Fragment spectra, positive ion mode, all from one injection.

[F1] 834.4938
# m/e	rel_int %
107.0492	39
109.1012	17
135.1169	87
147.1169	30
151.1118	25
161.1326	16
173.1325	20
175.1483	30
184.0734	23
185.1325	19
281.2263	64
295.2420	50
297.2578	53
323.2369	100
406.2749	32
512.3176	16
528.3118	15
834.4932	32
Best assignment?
Fragments with one fitting formula: 173.1325 C13H17+, 161.1326 C12H17+, 151.1118 C10H15O+, 147.1169 C11H15+, 135.1169 C10H15+, 109.1012 C8H13+, 107.0492 C7H7O+. RT = 8.7 min

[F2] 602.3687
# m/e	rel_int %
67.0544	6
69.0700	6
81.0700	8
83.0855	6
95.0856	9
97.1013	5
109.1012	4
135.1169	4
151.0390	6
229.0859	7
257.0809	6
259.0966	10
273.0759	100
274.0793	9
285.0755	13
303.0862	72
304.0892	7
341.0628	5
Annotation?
Best ion formula, uncertain: C34H52NO8+. (p = 0.64). RT = 8.7 min

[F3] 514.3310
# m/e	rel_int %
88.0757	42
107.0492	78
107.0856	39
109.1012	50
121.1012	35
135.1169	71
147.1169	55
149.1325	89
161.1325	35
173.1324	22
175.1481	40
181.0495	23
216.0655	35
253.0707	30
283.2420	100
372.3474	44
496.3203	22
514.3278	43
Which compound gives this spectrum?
Losses from the precursor: H2O to 496.3203. Peaks explained: 283.2420 C21H31+, 149.1325 C11H17+, 135.1169 C10H15+, 107.0492 C7H7O+. Best ion formula, uncertain: C26H48N3O5S+. Class: Steroids and steroid derivatives. (p = 0.58). RT = 8.8 min.
Structure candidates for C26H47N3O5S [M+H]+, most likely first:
CCC1C(O)C2C3CCC(C(C)CCNC(=O)NS(N)(=O)=O)C3(C)CCC2C2(C)CCC(O)CC12 (0.38)
CCC1C(O)C2C3CCC(CCCNC(=O)NS(=O)(=O)NC)C3(C)CCC2C2(C)CCC(O)CC12 (0.03)
other (0.59)

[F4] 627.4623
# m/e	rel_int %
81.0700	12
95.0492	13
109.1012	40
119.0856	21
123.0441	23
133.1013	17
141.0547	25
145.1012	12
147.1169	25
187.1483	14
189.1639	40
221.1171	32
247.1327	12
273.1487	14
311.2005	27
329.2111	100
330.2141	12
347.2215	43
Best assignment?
Assigned ions: 347.2215 C21H31O4+, 329.2111 C21H29O3+, 311.2005 C21H27O2+, 221.1171 C13H17O3+, 189.1639 C14H21+, 109.1012 C8H13+. Best ion formula, uncertain: C39H63O6+. (p = 0.81). RT = 8.8 min

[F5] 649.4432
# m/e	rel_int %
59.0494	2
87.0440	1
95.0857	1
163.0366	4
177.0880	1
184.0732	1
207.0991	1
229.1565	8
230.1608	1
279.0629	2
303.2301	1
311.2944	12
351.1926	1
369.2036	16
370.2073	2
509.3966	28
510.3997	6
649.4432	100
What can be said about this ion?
Best ion formula, uncertain: C39H62NaO6+. Another ion of the same compound would help confirm this. (p = 0.79). RT = 8.8 min

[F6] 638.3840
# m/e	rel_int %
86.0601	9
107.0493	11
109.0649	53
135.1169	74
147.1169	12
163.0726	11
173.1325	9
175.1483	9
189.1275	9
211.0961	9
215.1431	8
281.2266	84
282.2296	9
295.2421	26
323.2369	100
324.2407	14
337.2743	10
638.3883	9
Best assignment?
Fragments with one fitting formula: 173.1325 C13H17+, 147.1169 C11H15+, 135.1169 C10H15+, 109.0649 C7H9O+, 107.0493 C7H7O+, 86.0601 C4H8NO+. Candidate ion formulas, none certain: C29H56N3O12+, score 0.45. RT = 8.8 min

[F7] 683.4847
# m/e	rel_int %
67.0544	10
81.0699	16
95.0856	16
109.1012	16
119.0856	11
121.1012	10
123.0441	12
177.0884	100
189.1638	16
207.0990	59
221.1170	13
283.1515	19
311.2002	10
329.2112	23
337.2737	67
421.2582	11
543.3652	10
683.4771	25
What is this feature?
Best ion formula, uncertain: C40H68NaO7+. Another ion of the same compound would help confirm this. (p = 0.87). RT = 9.2 min

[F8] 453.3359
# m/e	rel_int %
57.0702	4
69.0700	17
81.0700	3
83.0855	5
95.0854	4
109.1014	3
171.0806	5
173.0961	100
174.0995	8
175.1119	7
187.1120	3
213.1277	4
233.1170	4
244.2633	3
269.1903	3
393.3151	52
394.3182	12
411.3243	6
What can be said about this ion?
Losses from the precursor: C2H4O2 to 393.3151. [M+H]+ of C30H44O3; a weak lead is CC(=O)OC1CCC2(C)C(=CC(=O)C3=C2CCC2(C)C3CCC2C(C)C=CC(C)C(C)C)C1 or something close to it. Class: Steroids and steroid derivatives. (p = 0.50). RT = 9.3 min.
Structure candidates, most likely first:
CC(=O)OC1CCC2(C)C(=CC(=O)C3=C2CCC2(C)C3CCC2C(C)C=CC(C)C(C)C)C1 as [M+H]+ (0.29)
3-acetyl ergosterol 5,8-endoperoxide, CC(=O)OC1CCC2(C)C3CCC4(C)C(C(C)C=CC(C)C(C)C)CCC4C34C=CC2(C1)OO4 as [M+H-H2O]+ (0.06)
other (0.65)

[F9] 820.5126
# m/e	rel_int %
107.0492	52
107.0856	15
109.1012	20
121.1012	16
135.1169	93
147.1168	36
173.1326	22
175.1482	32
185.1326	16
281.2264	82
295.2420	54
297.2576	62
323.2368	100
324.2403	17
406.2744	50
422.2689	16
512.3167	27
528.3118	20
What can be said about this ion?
Fragments with one fitting formula: 173.1326 C13H17+, 147.1168 C11H15+, 135.1169 C10H15+, 121.1012 C9H13+, 109.1012 C8H13+, 107.0856 C8H11+, 107.0492 C7H7O+. RT = 9.4 min

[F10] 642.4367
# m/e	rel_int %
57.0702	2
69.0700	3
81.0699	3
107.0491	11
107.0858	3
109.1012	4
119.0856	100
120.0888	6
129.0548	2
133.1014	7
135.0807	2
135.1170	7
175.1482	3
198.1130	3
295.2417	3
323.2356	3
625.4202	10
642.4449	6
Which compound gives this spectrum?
Candidate ion formulas, none certain: C38H60NO7+, score 0.73. The first would be C38H59NO7 as [M+H]+. Under C38H60NO7+: assigned ions: 133.1014 C10H13+, 119.0856 C9H11+, 107.0491 C7H7O+. RT = 9.5 min

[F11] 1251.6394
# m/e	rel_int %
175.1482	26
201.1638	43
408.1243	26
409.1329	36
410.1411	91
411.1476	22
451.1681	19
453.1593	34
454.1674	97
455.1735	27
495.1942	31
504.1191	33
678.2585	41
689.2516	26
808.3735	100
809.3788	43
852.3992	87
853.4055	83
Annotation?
Unassigned. RT = 9.5 min

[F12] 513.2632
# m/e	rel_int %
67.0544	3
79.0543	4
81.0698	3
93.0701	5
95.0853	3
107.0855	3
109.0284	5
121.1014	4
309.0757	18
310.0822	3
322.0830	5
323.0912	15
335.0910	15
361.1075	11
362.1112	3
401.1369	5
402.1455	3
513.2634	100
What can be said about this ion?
Best ion formula, uncertain: C33H37O5+. (p = 0.83). RT = 9.6 min

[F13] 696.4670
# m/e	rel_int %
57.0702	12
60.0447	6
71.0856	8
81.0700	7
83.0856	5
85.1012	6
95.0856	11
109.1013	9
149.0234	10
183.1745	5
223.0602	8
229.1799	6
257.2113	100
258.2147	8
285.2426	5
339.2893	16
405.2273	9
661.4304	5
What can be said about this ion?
Fragments with one fitting formula: 109.1013 C8H13+, 95.0856 C7H11+, 85.1012 C6H13+, 83.0856 C6H11+, 81.0700 C6H9+, 71.0856 C5H11+, 60.0447 C2H6NO+, 57.0702 C4H9+. Candidate ion formulas, none certain: C38H66NO10+, score 0.50. RT = 9.6 min

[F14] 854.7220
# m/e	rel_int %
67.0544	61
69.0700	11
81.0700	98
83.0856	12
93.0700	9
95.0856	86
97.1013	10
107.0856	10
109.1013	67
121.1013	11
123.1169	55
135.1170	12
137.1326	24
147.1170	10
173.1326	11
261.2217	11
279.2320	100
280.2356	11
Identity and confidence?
Fragments with one fitting formula: 137.1326 C10H17+, 135.1170 C10H15+, 123.1169 C9H15+, 109.1013 C8H13+, 95.0856 C7H11+, 83.0856 C6H11+, 81.0700 C6H9+, 67.0544 C5H7+. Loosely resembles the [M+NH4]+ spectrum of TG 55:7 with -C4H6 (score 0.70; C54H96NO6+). RT = 9.7 min

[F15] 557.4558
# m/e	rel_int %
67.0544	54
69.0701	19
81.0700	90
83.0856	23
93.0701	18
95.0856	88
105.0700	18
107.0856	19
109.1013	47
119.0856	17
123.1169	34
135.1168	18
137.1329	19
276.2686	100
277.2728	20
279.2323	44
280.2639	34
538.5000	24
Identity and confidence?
Fragment formulas: 279.2323 C18H31O2+, 123.1169 C9H15+, 109.1013 C8H13+, 95.0856 C7H11+, 81.0700 C6H9+, 67.0544 C5H7+. Composition C36H61O4+; not identified further. Class: Fatty Acyls. (p = 1.00). RT = 9.7 min

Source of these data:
Species: Alternaria
Mass spectrometer: Q Exactive
Study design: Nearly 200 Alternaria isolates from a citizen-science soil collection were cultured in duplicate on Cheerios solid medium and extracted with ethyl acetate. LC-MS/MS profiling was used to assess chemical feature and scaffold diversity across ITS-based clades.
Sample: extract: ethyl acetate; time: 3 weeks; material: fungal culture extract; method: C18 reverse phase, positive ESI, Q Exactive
Project: Chemical and Genetic Fungal Diversity
MassIVE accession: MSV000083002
